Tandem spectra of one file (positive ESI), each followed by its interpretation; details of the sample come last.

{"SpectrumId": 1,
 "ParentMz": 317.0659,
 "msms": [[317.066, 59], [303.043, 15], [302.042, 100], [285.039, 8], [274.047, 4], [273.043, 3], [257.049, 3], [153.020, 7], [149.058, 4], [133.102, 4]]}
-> Formula: undetermined. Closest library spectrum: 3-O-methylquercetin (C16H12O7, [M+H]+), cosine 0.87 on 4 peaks; too weak to name it. Observed at 5.1 min.

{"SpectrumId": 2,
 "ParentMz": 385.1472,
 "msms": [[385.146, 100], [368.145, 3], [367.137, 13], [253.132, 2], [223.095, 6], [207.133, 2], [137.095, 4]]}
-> Losses from the precursor: H2O to 367.137, C6H10O5 to 223.095. Formula: undetermined. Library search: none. Observed at 3.7 min.

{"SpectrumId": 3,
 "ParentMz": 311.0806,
 "msms": [[311.081, 18, "C12H15N4O4S+ (precursor)"], [245.103, 12, "C12H13N4O2+ (H2O2S lost)"], [218.023, 8, "C6H8N3O4S+ from *S(=O)(=O)Nc1cc(OC)nc(OC)n1"], [173.058, 8], [156.077, 100, "C6H10N3O2+ from *Nc1cc(OC)nc(OC)n1"], [156.011, 37, "C6H6NO2S+ from *S(=O)(=O)c1ccc(N)cc1"], [155.069, 8], [154.061, 11, "C6H8N3O2+ from *Nc1cc(OC)nc(OC)n1"], [108.044, 33, "C6H6NO+"], [92.050, 17, "C6H6N+ from *c1ccc(N)cc1"]]}
-> Likely Sulfadimethoxine, COc1cc(NS(=O)(=O)c2ccc(N)cc2)nc(OC)n1 (C12H14N4O4S, [M+H]+). Observed at 4.4 min.
Chance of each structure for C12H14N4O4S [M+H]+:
  Sulfadimethoxine, COc1cc(NS(=O)(=O)c2ccc(N)cc2)nc(OC)n1 (0.79)
  sulphamoprine, COc1cc(OC)nc(NS(=O)(=O)c2ccc(N)cc2)n1 (0.09)
  Sulfadoxine, COc1ncnc(NS(=O)(=O)c2ccc(N)cc2)c1OC (0.05)
  something else (0.07)

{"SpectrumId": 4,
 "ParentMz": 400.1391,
 "msms": [[286.082, 14], [285.076, 68, "C16H13O5+"], [275.078, 6], [239.070, 13, "C15H11O3+"], [183.027, 19], [179.034, 12, "C9H7O4+"], [166.024, 14], [165.019, 100, "C8H5O4+"], [139.038, 42], [116.070, 24, "C5H10NO2+"]]}
-> Likely formula C21H21NO7 ([M+H]+, ion C21H22NO7+). Class: Flavonoids. Observed at 3.9 min.

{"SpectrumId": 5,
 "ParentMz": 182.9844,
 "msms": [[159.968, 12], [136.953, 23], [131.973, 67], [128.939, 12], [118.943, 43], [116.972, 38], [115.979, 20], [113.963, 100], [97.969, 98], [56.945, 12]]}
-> Reads as inorganic or metal-containing ion. Observed at 13.3 min.

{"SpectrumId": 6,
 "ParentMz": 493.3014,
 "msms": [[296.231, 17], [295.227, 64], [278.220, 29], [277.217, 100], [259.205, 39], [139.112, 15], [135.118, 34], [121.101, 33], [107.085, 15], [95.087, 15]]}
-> Low-mass fragments fit 121.101 C9H13+, 107.085 C8H11+. Formula: undetermined. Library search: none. Observed at 4.5 min.

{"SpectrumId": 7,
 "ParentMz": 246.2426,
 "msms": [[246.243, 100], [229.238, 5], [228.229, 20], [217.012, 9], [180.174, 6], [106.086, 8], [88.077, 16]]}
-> The ion is C14H32NO2+. A better scan would help confirm this. Observed at 5.1 min.

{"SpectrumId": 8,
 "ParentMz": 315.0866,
 "msms": [[315.088, 28, "C17H15O6+ (precursor)"], [302.042, 8], [301.067, 13], [300.063, 100, "C16H12O6+•"], [299.053, 18, "C16H11O6+ (CH4 lost)"], [285.040, 15, "C15H9O6+ (C2H6 lost)"], [272.064, 5], [257.046, 9], [229.046, 5], [149.059, 8, "C9H9O2+"]]}
-> [M+H]+ of C17H14O6; probably Jaranol, COc1cc(O)c2c(=O)c(OC)c(-c3ccc(O)cc3)oc2c1 or a near isomer. Observed at 6.0 min.
Chance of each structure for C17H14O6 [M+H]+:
  Jaranol, COc1cc(O)c2c(=O)c(OC)c(-c3ccc(O)cc3)oc2c1 (0.19)
  7,4'-Dihydroxy-3,6-dimethoxyflavone, COc1cc2c(=O)c(OC)c(-c3ccc(O)cc3)oc2cc1O (0.04)
  Ermanin, COc1ccc(-c2oc3cc(O)cc(O)c3c(=O)c2OC)cc1 (0.04)
  COc1cc2oc(-c3ccc(O)cc3)c(OC)c(=O)c2cc1O (in silico) (0.04)
  something else (0.69)

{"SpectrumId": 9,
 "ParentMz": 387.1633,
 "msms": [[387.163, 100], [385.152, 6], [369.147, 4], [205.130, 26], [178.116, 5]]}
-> Ion formula probably C16H28NaO9+. A better scan would help confirm this. Observed at 4.1 min.

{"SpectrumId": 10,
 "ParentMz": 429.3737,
 "msms": [[429.375, 12, "C29H49O2+ (precursor)"], [219.139, 7], [205.123, 11], [191.107, 11, "C12H15O2+"], [177.091, 11, "C11H13O2+"], [166.094, 14], [165.091, 100, "C10H13O2+"], [164.082, 15, "C10H12O2+•"], [163.113, 10], [149.098, 7]]}
-> Ion formula probably C29H49O2+. A better scan would help confirm this. Observed at 10.5 min.
Chance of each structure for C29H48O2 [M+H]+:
  Cc1c(C)c2c(c(C)c1O)CCC(C)(C=CCC(C)CCCC(C)CCCC(C)C)O2 (0.19)
  something else (0.81)

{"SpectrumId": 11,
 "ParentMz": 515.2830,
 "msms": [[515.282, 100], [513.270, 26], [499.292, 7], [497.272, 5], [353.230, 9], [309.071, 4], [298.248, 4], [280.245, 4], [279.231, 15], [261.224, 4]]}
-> Losses from the precursor: H2O to 497.272, C6H10O5 to 353.230. Formula: undetermined. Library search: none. Observed at 4.6 min.

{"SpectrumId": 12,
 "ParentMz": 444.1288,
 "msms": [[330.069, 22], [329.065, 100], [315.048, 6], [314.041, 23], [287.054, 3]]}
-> Candidate ion formulas, none certain: C23H26NO4S2+ 0.09. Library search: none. Observed at 4.1 min.

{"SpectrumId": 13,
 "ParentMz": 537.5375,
 "msms": [[537.538, 4, "C34H69N2O2+ (precursor)"], [300.310, 5], [299.307, 20], [283.282, 19], [282.279, 100, "C18H36NO+"], [281.295, 13, "C18H37N2+"]]}
-> [M+H]+ of C34H68N2O2; a weak lead is N-[2-(hexadecanoylamino)ethyl]hexadecanamide, CCCCCCCCCCCCCCCC(=O)NCCNC(=O)CCCCCCCCCCCCCCC or something close to it. A better scan would help confirm this. Observed at 12.0 min.
Chance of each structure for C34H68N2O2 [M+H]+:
  N-[2-(hexadecanoylamino)ethyl]hexadecanamide, CCCCCCCCCCCCCCCC(=O)NCCNC(=O)CCCCCCCCCCCCCCC (0.51)
  something else (0.49)

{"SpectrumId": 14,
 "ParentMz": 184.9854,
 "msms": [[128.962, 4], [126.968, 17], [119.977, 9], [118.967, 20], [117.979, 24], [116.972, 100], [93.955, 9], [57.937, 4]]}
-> Reads as inorganic or metal-containing ion. Observed at 12.2 min.

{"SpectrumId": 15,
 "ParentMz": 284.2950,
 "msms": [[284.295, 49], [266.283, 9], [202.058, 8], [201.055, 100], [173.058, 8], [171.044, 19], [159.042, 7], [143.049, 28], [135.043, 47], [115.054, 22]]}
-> Ion formula probably C18H38NO+. A better scan would help confirm this. Much of the strong signal is not assigned to this ion. Observed at 9.9 min.

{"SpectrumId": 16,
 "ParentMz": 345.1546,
 "msms": [[155.106, 27, "C9H15O2+"], [139.112, 51, "C9H15O+"], [137.096, 100, "C9H13O+"], [127.040, 18], [121.100, 25, "C9H13+"], [119.085, 27, "C9H11+"], [109.101, 36, "C8H13+"], [109.028, 14, "C6H5O2+"], [97.028, 18, "C5H5O2+"], [95.086, 54, "C7H11+"]]}
-> Likely formula C16H24O8 ([M+H]+, ion C16H25O8+). Observed at 4.0 min.

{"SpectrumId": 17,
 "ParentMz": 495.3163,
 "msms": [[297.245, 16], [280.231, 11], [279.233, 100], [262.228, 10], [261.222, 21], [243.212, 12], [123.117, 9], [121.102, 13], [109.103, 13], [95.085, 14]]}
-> Low-mass fragments fit 123.117 C9H15+, 95.085 C7H11+. Formula: undetermined. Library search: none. Observed at 4.7 min.

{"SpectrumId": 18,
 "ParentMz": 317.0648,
 "msms": [[317.065, 39, "C16H13O7+ (precursor)"], [304.045, 3], [303.047, 15], [302.041, 100, "C15H10O7+•"], [301.033, 8, "C15H9O7+ (CH4 lost)"], [274.046, 6], [228.037, 5], [149.066, 5], [147.045, 4, "C9H7O2+"], [145.102, 5]]}
-> The ion is C16H13O7+. A better scan would help confirm this. Observed at 4.7 min.

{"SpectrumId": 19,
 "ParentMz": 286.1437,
 "msms": [[286.143, 14, "C17H20NO3+ (precursor)"], [202.059, 11], [201.055, 100, "C12H9O3+ (C5H11N lost)"], [173.058, 11], [171.045, 28], [159.047, 7], [151.100, 5], [143.050, 28], [135.044, 43, "C8H7O2+"], [115.055, 16, "C9H7+"]]}
-> Ion formula probably C17H20NO3+. This spectrum alone may not be enough to confirm it. Observed at 9.3 min.

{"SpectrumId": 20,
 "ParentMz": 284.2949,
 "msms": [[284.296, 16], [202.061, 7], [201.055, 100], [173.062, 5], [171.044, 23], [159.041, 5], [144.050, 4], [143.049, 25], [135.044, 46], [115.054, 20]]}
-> The ion is C18H38NO+. A better scan would help confirm this. Much of the strong signal is not assigned to this ion. Observed at 9.8 min.

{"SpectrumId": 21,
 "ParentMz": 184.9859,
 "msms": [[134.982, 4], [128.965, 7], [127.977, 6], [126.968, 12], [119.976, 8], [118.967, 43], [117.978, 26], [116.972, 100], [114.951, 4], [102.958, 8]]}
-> Reads as inorganic or metal-containing ion. Observed at 11.7 min.

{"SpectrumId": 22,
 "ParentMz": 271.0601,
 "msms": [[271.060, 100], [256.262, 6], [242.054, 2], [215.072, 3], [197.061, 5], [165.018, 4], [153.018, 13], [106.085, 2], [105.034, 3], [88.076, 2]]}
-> Low-mass fragments fit 88.076 C4H10NO+. Formula: undetermined. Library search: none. Observed at 5.8 min.

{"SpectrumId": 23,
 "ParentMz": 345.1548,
 "msms": [[165.089, 17], [155.107, 27, "C9H15O2+"], [137.095, 100, "C9H13O+"], [127.040, 24, "C6H7O3+"], [119.086, 25, "C9H11+"], [109.101, 44, "C8H13+"], [109.029, 26, "C6H5O2+"], [97.028, 16, "C5H5O2+"], [95.086, 61, "C7H11+"], [93.070, 15, "C7H9+"]]}
-> Likely formula C16H24O8 ([M+H]+, ion C16H25O8+). Observed at 3.8 min.

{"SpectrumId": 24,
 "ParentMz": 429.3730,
 "msms": [[429.372, 17, "C29H49O2+ (precursor)"], [219.140, 11], [205.124, 13], [191.108, 16], [177.092, 15], [166.094, 12], [165.091, 100, "C10H13O2+"], [164.083, 9], [163.112, 12, "C11H15O+"], [149.096, 9, "C10H13O+"]]}
-> The ion is C29H49O2+. A better scan would help confirm this. Observed at 11.0 min.
Chance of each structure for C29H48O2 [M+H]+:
  C=C(C)CCCC(C)CCCC(C)CCCC1(C)CCc2c(C)c(O)c(C)c(C)c2O1 (0.30)
  C=C(C)C(CCC(C)CCCC(C)C)CCC1(C)CCc2c(C)c(O)c(C)c(C)c2O1 (0.03)
  something else (0.67)

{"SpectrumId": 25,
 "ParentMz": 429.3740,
 "msms": [[429.372, 10, "C29H49O2+ (precursor)"], [233.155, 5], [205.123, 11, "C13H17O2+"], [191.104, 8], [177.092, 14], [166.095, 11], [165.090, 100, "C10H13O2+"], [164.084, 11], [163.111, 15, "C11H15O+"], [149.097, 9, "C10H13O+"]]}
-> The ion is C29H49O2+. A better scan would help confirm this. Observed at 9.9 min.
Chance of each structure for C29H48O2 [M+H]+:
  C=C(C)CCCC(C)CCCC(C)CCCC1(C)CCc2c(C)c(O)c(C)c(C)c2O1 (0.30)
  C=C(C)C(CCC(C)CCCC(C)C)CCC1(C)CCc2c(C)c(O)c(C)c(C)c2O1 (0.03)
  something else (0.67)

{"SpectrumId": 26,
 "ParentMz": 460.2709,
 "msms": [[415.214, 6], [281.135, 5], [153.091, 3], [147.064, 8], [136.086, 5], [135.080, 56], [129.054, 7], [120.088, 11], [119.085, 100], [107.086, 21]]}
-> Low-mass fragments fit 135.080 C9H11O+, 129.054 C6H9O3+, 119.085 C9H11+, 107.086 C8H11+. Formula: undetermined. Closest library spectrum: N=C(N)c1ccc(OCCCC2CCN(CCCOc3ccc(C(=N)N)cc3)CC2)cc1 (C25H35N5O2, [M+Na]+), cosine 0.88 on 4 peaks; too weak to name it. Observed at 6.3 min.

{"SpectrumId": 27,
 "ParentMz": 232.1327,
 "msms": [[232.132, 20, "C14H18NO2+ (precursor)"], [205.107, 13], [204.101, 100, "C12H14NO2+ (C2H4 lost)"], [189.079, 26], [176.107, 11, "C11H14NO+ (C3H4O lost)"], [175.099, 14, "C11H13NO+•"], [174.091, 5, "C11H12NO+ (C3H6O lost)"], [162.093, 7], [161.083, 6], [158.097, 6, "C11H12N+ (C3H6O2 lost)"]]}
-> Likely formula C14H17NO2 ([M+H]+, ion C14H18NO2+). Observed at 5.2 min.
Chance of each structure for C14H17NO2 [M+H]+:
  6-ethoxy-2,2,4-trimethylquinolin-8-one, CCOC1=CC(=O)C2=NC(C)(C)C=C(C)C2=C1 (0.17)
  something else (0.83)

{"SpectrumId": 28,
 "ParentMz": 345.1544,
 "msms": [[165.091, 16, "C10H13O2+"], [155.107, 20, "C9H15O2+"], [137.096, 100, "C9H13O+"], [127.039, 10, "C6H7O3+"], [119.086, 32, "C9H11+"], [109.101, 52, "C8H13+"], [109.029, 11, "C6H5O2+"], [97.028, 11, "C5H5O2+"], [95.085, 71, "C7H11+"], [93.070, 13, "C7H9+"]]}
-> Likely formula C16H24O8 ([M+H]+, ion C16H25O8+). Observed at 3.7 min.

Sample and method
Source given for the study: food metagenome
Mass spectrometer: maXis
Preparation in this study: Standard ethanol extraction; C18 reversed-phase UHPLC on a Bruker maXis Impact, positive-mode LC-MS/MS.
Extract: ethanol
Method: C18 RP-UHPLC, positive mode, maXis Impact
Title: GFOP - Food - Plate10 complex condiments
